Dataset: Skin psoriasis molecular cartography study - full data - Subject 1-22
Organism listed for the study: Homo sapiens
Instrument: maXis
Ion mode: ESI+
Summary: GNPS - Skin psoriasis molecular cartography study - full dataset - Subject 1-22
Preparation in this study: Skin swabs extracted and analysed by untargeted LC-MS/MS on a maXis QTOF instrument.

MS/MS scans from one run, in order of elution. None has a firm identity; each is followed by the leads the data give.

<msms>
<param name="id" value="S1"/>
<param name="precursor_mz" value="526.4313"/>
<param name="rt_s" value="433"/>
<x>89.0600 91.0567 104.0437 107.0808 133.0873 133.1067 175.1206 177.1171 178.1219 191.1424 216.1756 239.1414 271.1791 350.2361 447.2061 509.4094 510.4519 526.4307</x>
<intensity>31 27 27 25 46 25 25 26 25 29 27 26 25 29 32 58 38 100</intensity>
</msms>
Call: Ion formula probably C27H60NO8+. This ion alone may not settle the call. Some main peaks are unassigned, so the spectrum may be mixed.

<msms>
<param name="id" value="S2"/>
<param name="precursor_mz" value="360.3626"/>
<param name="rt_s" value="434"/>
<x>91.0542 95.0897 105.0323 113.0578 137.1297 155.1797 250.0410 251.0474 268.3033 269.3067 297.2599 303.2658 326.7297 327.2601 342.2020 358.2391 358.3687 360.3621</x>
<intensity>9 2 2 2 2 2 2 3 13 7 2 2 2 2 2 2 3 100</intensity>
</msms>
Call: Ion formula probably C25H46N+.

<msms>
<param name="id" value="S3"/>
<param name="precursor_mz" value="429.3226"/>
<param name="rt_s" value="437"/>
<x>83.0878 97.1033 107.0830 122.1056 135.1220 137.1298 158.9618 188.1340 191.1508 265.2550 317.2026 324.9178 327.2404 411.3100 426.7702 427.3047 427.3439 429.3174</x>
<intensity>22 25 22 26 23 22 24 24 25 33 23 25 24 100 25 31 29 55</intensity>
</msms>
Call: Ion formula probably C24H45O6+. A better scan would help confirm this. Some main peaks are unassigned, so the spectrum may be mixed.

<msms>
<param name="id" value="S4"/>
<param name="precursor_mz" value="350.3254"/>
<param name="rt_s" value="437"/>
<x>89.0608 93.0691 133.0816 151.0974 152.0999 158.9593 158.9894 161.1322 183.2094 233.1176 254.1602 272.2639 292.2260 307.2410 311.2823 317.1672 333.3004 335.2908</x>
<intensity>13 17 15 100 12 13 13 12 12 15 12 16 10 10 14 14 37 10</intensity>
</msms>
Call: Ion formula probably C19H44NO4+.
Peak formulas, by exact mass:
- 333.3004: C19H41O4+ (loss of NH3)
- 183.2094: C13H27+
- 161.1322: C12H17+
- 151.0974: C6H15O4+
- 93.0691: C7H9+
Ranked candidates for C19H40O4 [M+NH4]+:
- 2-[2-(2-tridecoxyethoxy)ethoxy]ethanol, CCCCCCCCCCCCCOCCOCCOCCO, p=0.38
- 2-[2-(2-tridecan-2-yloxyethoxy)ethoxy]ethanol, CCCCCCCCCCCC(C)OCCOCCOCCO, p=0.04
- something else, p=0.58

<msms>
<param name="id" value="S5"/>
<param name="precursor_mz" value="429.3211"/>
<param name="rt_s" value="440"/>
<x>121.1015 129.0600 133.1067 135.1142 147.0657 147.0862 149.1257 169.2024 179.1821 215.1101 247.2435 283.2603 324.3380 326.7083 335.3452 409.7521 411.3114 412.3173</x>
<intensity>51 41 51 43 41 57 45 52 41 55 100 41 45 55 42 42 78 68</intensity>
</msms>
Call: Ion formula probably C24H45O6+. Some main peaks are unassigned, so the spectrum may be mixed.

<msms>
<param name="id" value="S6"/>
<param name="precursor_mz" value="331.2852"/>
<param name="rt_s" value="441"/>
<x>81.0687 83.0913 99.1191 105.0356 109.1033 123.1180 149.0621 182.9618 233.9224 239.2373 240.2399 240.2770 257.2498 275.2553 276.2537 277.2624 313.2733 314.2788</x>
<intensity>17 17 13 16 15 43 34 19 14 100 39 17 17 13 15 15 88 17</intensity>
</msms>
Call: Tentatively the lipid MG 16:0 (C19H38O4, [M+H]+). Some main peaks are unassigned, so the spectrum may be mixed.

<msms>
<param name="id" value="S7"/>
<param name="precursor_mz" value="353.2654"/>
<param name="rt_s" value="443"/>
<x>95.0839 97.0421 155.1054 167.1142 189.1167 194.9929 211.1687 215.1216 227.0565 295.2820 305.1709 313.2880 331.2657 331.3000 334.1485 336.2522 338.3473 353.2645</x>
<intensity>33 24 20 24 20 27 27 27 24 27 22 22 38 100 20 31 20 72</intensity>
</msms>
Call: Ion formula C19H38NaO4+; adduct and structure open. This ion alone may not settle the call. Some main peaks are unassigned, so the spectrum may be mixed.

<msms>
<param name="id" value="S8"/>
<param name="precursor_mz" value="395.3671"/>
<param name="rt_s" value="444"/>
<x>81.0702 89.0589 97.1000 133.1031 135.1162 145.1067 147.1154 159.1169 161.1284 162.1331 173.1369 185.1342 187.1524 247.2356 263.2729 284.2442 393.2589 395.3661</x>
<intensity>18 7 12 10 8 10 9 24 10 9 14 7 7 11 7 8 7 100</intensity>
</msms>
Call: Ion formula probably C29H47+.

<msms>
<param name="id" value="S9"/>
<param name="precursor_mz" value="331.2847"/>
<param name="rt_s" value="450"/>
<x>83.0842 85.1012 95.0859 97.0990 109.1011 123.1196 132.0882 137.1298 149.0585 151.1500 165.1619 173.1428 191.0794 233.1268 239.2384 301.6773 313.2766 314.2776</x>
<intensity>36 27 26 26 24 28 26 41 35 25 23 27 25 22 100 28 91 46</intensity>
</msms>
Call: Ion formula C19H39O4+; adduct and structure open. Some main peaks are unassigned, so the spectrum may be mixed.

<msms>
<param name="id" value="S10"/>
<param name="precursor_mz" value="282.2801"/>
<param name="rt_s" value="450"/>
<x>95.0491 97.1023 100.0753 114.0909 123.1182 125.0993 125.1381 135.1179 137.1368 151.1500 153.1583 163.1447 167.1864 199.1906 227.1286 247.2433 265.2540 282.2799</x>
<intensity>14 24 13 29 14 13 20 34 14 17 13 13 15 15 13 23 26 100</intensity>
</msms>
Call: Tentatively the lipid FA 18:1 amide (C18H35NO, [M+H]+).
Peak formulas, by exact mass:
- 282.2799: C18H36NO+ precursor
- 265.2540: C18H33O+ (loss of NH3)
- 247.2433: C18H31+ (loss of H2O + NH3)
- 135.1179: C10H15+
- 114.0909: C6H12NO+
- 100.0753: C5H10NO+
- 97.1023: C7H13+
- 95.0491: C6H7O+

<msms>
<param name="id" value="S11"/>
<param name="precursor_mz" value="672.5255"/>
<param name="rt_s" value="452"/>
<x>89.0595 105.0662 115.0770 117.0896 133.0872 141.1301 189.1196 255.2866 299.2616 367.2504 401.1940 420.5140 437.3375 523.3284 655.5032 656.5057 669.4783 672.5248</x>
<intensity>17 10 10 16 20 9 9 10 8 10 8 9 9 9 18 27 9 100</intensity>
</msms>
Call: Ion formula probably C34H74NO11+. A better scan would help confirm this.

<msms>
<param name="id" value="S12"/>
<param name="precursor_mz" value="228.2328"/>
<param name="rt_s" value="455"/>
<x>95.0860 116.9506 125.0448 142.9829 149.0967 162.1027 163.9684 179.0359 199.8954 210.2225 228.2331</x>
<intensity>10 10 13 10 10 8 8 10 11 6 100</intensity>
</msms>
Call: Ion formula probably C14H30NO+. A better scan would help confirm this.

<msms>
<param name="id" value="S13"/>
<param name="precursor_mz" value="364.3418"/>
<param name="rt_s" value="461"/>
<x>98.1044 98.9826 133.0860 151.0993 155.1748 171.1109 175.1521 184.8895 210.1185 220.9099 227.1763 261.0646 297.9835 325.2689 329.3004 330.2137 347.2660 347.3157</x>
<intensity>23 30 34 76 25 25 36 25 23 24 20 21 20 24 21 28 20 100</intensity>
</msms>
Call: Ion formula probably C20H46NO4+. A better scan would help confirm this. Some main peaks are unassigned, so the spectrum may be mixed.

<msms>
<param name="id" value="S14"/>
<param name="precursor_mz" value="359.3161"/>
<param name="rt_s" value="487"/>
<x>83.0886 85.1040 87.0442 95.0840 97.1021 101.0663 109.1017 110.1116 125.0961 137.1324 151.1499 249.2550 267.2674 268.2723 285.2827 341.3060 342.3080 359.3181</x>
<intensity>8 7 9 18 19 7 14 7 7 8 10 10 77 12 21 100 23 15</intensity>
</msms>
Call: Ion formula C21H43O4+; adduct and structure open. A better scan would help confirm this.
Peak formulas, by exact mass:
- 359.3181: C21H43O4+ precursor
- 341.3060: C21H41O3+ (loss of H2O)
- 267.2674: C18H35O+ (loss of C3H8O3)
- 137.1324: C10H17+
- 125.0961: C8H13O+
- 109.1017: C8H13+
- 97.1021: C7H13+
- 87.0442: C4H7O2+

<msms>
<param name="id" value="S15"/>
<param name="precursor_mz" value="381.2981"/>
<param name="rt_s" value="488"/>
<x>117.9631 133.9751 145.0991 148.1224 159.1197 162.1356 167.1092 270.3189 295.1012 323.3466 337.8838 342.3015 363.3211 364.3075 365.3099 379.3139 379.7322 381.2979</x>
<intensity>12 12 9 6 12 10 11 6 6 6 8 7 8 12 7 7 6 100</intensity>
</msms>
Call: Ion formula C21H42NaO4+; adduct and structure open. This ion alone may not settle the call.

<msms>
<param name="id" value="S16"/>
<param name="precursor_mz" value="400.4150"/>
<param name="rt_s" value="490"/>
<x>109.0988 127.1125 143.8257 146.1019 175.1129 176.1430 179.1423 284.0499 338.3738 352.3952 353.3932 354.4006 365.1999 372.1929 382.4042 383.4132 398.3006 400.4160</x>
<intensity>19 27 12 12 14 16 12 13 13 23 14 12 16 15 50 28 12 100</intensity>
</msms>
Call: Ion formula probably C25H54NO2+.

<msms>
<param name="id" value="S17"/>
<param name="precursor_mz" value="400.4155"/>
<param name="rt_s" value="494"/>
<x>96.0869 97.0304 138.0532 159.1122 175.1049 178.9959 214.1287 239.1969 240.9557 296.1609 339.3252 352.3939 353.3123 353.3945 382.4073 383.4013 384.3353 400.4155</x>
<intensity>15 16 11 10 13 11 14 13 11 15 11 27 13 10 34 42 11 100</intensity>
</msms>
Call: Ion formula probably C25H54NO2+. Some main peaks are unassigned, so the spectrum may be mixed.

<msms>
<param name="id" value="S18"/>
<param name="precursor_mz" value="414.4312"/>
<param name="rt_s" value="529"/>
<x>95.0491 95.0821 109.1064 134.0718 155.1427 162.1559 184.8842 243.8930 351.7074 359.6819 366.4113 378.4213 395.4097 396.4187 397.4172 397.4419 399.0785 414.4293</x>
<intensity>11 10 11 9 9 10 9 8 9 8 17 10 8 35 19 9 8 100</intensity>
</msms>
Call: Ion formula probably C26H56NO2+.

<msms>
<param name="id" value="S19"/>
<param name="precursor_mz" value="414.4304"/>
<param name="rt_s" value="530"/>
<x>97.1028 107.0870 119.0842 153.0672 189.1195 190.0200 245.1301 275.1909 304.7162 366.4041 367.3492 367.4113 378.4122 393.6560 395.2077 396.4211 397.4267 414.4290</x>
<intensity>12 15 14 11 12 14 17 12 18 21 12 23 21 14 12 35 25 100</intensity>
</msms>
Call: Ion formula probably C26H56NO2+.

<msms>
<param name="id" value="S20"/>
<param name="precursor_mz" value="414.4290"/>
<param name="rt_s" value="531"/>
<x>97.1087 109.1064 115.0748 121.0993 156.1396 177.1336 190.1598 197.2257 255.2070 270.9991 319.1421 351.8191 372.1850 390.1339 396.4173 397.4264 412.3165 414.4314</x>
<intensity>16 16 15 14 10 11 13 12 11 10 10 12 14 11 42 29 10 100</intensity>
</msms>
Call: Ion formula probably C26H56NO2+.

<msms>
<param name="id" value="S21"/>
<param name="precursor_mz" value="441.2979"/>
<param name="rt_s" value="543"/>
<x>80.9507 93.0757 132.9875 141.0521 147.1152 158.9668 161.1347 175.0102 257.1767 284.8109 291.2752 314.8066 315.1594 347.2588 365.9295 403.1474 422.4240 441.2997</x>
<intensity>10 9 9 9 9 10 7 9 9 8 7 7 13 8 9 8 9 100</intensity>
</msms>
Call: Ion formula probably C26H42NaO4+. This ion alone may not settle the call.

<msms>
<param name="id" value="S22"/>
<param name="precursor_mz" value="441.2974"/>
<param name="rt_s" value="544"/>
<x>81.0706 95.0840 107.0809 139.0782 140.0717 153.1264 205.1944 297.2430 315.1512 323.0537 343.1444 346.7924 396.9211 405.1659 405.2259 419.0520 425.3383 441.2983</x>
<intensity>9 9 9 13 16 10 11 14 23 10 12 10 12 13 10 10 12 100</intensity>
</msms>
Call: Ion formula probably C26H42NaO4+. This ion alone may not settle the call.

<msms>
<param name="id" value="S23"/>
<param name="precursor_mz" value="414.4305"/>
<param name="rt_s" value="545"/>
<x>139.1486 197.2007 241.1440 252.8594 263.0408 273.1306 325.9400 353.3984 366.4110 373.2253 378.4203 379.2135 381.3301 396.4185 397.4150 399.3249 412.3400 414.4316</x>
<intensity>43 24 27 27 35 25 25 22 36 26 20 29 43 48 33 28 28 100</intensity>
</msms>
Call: Ion formula probably C26H56NO2+. Some main peaks are unassigned, so the spectrum may be mixed.

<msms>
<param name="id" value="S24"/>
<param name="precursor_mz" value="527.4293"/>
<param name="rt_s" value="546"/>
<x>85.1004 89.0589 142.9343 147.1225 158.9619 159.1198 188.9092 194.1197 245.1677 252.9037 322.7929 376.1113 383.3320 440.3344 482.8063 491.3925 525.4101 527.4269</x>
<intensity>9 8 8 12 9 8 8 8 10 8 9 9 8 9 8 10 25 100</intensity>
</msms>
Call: By mass alone: 89.0589 C4H9O2+, 85.1004 C6H13+. No formula scored well. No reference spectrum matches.

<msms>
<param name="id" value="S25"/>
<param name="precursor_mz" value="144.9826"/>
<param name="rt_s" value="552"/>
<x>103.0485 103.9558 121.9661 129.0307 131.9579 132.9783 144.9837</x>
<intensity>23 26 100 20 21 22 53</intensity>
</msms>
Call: Probably not a sample metabolite as such: iron adduct ion, FeC3H7NO2+.
